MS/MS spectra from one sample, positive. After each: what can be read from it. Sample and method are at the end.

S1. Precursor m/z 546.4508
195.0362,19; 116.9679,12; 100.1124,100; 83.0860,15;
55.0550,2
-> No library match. Tentative formulas, best first: C34H60NO4+ (score 0.48, explains 51%). Low-mass fragments fit 100.1124 C6H14N+, 83.0860 C6H11+. tR 1054 s.

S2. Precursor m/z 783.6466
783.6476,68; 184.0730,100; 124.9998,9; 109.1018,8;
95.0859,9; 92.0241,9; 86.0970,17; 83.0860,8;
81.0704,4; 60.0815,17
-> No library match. No formula scored well. Low-mass fragments fit 109.1018 C8H13+, 95.0859 C7H11+, 92.0241 C4H2N3+, 86.0970 C5H12N+, 83.0860 C6H11+. tR 1067 s.

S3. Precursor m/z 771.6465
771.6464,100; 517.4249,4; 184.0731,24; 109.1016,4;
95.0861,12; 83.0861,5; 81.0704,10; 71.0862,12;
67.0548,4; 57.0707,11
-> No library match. No formula scored well. Low-mass fragments fit 109.1016 C8H13+, 95.0861 C7H11+, 83.0861 C6H11+, 81.0704 C6H9+, 71.0862 C5H11+, 67.0548 C5H7+. tR 1077 s.

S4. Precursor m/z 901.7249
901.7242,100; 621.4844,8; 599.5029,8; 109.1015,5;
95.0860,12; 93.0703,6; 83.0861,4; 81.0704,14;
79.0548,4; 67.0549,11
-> Ion formula probably C57H98NaO6+. tR 1082 s.
Peak assignments: 901.7242 = C57H98NaO6+ precursor | 599.5029 = C37H68NaO4+ | 109.1015 = C8H13+ | 95.0860 = C7H11+ | 93.0703 = C7H9+ | 83.0861 = C6H11+ | 81.0704 = C6H9+ | 79.0548 = C6H7+ | 67.0549 = C5H7+

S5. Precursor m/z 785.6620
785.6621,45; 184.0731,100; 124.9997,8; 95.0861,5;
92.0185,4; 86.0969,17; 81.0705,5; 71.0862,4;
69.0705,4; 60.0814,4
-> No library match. No formula scored well. Low-mass fragments fit 95.0861 C7H11+, 86.0969 C5H12N+, 81.0705 C6H9+. tR 1083 s.

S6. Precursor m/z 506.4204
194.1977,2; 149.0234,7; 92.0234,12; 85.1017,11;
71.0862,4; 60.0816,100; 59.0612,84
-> Ion formula probably C31H56NO4+. This spectrum alone may not be enough to confirm it. Estimated probability 0.66. tR 1091 s.
Peak assignments: 149.0234 = C8H5O3+ | 85.1017 = C6H13+ | 71.0862 = C5H11+

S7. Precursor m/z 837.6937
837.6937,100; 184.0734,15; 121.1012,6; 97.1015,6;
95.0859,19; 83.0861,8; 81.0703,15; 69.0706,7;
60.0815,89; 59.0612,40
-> Composition C52H94NaO6+; not identified further. Another ion of the same compound would help confirm this. tR 1091 s.

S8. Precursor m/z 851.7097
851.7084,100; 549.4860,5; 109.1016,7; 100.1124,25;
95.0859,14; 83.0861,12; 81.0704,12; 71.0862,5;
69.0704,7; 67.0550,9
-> Composition C53H96NaO6+; not identified further. Class: Glycerolipids. Estimated probability 0.97. tR 1094 s.
Peak assignments: 851.7084 = C53H96NaO6+ precursor | 549.4860 = C33H66NaO4+ | 109.1016 = C8H13+ | 95.0859 = C7H11+ | 83.0861 = C6H11+ | 81.0704 = C6H9+ | 71.0862 = C5H11+ | 69.0704 = C5H9+ | 67.0550 = C5H7+

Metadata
MS platform: Q-Exactive MS
Study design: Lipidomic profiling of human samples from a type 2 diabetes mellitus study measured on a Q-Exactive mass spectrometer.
Run details: run type: pooled QC
Project: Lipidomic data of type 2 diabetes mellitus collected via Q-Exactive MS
